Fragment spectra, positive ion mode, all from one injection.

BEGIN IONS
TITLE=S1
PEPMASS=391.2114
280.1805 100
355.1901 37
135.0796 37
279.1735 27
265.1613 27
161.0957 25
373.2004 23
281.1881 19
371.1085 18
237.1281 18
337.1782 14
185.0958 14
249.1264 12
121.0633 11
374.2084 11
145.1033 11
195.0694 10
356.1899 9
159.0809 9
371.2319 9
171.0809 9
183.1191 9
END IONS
Mass differences fit H2O to 373.2004, 2 H2O to 355.1901. RT 2.8 min.

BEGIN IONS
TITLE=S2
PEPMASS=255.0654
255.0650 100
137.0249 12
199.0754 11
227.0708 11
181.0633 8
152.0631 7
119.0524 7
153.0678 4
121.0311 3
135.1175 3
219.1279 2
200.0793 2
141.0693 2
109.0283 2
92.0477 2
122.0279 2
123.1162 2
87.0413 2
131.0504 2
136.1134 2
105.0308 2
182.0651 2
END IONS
Ion C15H11O4+, likely [M+H]+ of C15H10O4; structure open. RT 2.8 min.

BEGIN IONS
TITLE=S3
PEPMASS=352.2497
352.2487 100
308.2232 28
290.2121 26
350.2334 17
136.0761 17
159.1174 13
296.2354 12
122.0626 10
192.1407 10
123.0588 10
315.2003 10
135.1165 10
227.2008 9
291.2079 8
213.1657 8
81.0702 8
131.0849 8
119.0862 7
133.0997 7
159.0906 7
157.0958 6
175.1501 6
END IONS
Formula candidates: C20H34NO4+ (score 0.18, explains 61%). By mass alone: 159.1174 C12H15+, 136.0761 C8H10NO+, 135.1165 C10H15+, 131.0849 C10H11+, 119.0862 C9H11+, 81.0702 C6H9+. Possible markers: 136.0761 (tyrosine immonium). RT 2.8 min.

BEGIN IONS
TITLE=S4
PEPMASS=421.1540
207.0912 100 C14H11N2+
205.0775 24 C13H14Cl+
180.0795 17
403.1396 14
339.1580 13
192.0834 12
178.0695 12
206.0825 11
165.0689 10
375.1364 10
153.0701 9 C12H9+
235.0970 9 C14H11N4+ loss of C8H11ClN2O
179.0789 9
169.0574 8
208.0953 7
223.0877 7
190.0658 6 C14H8N+
152.0599 6
163.0534 5 C13H7+
193.0757 5 C13H9N2+
220.0931 5
243.0909 5 C17H11N2+ loss of C5H11ClN4O
END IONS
[M+H]+ of C22H21ClN6O; best candidate, uncertain: Losartan Carboxaldehyde, CCCCc1nc(Cl)c(C=O)n1Cc1ccc(-c2ccccc2-c2nn[nH]n2)cc1. Class: Azoles. Estimated probability 0.56. RT 2.9 min.
Possible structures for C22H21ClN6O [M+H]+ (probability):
Losartan Carboxaldehyde, CCCCc1nc(Cl)c(C=O)n1Cc1ccc(-c2ccccc2-c2nn[nH]n2)cc1 (56%)
something else (44%)

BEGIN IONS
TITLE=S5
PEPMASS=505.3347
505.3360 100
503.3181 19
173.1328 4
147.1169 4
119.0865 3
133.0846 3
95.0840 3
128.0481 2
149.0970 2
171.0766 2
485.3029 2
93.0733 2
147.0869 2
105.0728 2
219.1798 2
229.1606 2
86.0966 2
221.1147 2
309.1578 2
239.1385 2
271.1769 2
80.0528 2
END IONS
By mass alone: 173.1328 C13H17+, 171.0766 C7H11N2O3+, 149.0970 C10H13O+, 147.1169 C11H15+, 86.0966 C5H12N+. RT 2.9 min.

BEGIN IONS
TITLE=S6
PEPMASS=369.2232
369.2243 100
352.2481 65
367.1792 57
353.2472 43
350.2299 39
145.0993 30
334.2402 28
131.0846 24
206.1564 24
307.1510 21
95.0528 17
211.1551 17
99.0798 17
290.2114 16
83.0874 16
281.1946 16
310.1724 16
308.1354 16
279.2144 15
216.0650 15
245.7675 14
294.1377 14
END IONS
Best ion formula, uncertain: C18H34NaO6+. Another ion of the same compound would help confirm this. Much of the strong signal is not assigned to this ion. RT 2.9 min.

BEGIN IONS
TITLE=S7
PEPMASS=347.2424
293.2122 100 C18H29O3+ loss of 3 H2O
294.2136 17
311.2220 12 C18H31O4+ loss of 2 H2O
119.0863 11 C9H11+
149.1279 10
173.1358 10
211.1331 9
83.0480 9
273.1747 9
93.0694 8 C7H9+
171.0282 8
276.2032 8
345.2190 8
175.0929 8
135.1197 8
183.0920 7
275.2061 7
126.1020 7
257.1905 7 C18H25O+ loss of H10O5
131.0807 7
333.2119 7
134.1057 6
END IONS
Ion C18H35O6+, likely [M+H]+ of C18H34O6; structure open. Class: Fatty Acyls. Estimated probability 0.84. RT 2.9 min.
Possible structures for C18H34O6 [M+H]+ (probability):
Phloionic acid, O=C(O)CCCCCCCC(O)C(O)CCCCCCCC(=O)O (39%)
CCCCCC(O)C(O)C1OC1C(O)CCCCCCCC(=O)O (5%)
something else (56%)

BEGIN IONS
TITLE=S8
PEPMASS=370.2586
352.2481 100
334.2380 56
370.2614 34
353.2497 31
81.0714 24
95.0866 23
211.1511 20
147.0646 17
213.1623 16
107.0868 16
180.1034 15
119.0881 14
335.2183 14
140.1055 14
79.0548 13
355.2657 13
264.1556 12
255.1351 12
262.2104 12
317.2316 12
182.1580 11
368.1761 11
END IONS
The ion is C20H36NO5+. RT 2.9 min.

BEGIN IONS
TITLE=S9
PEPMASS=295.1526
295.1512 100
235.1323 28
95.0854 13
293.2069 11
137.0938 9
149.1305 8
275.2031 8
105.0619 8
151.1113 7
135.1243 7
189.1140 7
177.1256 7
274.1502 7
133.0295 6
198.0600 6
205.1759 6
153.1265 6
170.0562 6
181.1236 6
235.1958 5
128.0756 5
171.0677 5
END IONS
Best ion formula, uncertain: C14H24NaO5+. A better scan would help confirm this. RT 2.9 min.

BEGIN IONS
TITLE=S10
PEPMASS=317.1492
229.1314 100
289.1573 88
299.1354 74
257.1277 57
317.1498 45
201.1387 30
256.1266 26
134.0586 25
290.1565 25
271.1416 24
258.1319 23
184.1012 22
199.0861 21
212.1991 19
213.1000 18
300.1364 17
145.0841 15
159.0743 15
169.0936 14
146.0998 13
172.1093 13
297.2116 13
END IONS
Ion C17H21N2O4+, likely [M+H]+ of C17H20N2O4; structure open. RT 2.9 min.

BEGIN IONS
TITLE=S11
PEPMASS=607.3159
166.0860 100 C9H12NO2+
291.1684 86
148.0763 57 C9H10NO+
301.1529 18 C14H23NO6+•
607.3174 17 C33H43N4O7+ (precursor)
292.1719 17
150.0900 17 C7H10N4+•
293.1841 16
317.1523 14 C20H19N3O+•
168.1007 14 C7H12N4O+•
357.1464 11 C19H21N2O5+
180.1024 9 C10H14NO2+
273.1610 7 C16H21N2O2+
164.0707 7 C9H10NO2+
253.1289 6
167.0887 6
149.0779 6
589.3044 5 C33H41N4O6+ loss of H2O
298.1296 5 C14H20NO6+
239.1184 5 C15H15N2O+
482.2307 5
341.1494 5 C19H21N2O4+
END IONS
Best ion formula, uncertain: C33H43N4O7+. Class: Tetrapyrroles and derivatives. Estimated probability 0.88. RT 2.9 min.

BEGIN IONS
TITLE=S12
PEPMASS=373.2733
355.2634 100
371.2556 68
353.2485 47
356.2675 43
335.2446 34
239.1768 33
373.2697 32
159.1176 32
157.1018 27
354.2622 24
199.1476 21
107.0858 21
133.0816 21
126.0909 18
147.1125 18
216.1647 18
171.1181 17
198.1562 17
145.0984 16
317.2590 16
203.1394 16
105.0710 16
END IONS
The ion is C24H37O3+. RT 2.9 min.

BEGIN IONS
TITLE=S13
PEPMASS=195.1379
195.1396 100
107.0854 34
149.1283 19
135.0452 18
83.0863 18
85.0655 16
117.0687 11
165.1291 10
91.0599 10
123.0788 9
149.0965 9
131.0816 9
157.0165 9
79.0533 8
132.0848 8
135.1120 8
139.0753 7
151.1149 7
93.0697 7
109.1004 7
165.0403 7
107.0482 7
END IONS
The ion is C12H19O2+. RT 3.0 min.

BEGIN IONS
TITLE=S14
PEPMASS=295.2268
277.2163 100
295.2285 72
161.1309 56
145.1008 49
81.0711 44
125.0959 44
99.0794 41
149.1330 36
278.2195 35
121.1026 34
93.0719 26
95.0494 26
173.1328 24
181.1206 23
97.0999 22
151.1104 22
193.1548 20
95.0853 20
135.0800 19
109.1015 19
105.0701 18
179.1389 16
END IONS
The ion is C18H31O3+. RT 3.0 min.

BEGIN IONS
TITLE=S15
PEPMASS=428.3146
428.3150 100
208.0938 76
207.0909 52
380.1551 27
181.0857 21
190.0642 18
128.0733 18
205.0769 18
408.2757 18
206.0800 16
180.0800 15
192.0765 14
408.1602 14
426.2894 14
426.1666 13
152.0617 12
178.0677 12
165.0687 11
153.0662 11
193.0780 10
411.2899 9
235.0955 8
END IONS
Best ion formula, uncertain: C27H42NO3+. A better scan would help confirm this. RT 3.0 min.

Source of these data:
Species: Homo sapiens
Acquired on: maXis
Study design: Fecal samples from American Gut Project participants, a subset chosen for high or low plant consumption.
Preparation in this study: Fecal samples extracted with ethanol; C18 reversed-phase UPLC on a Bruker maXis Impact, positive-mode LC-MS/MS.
Material: feces
Extract: ethanol
Method: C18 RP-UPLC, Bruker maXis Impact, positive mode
Title: AGP high/low plant consumption subset
MassIVE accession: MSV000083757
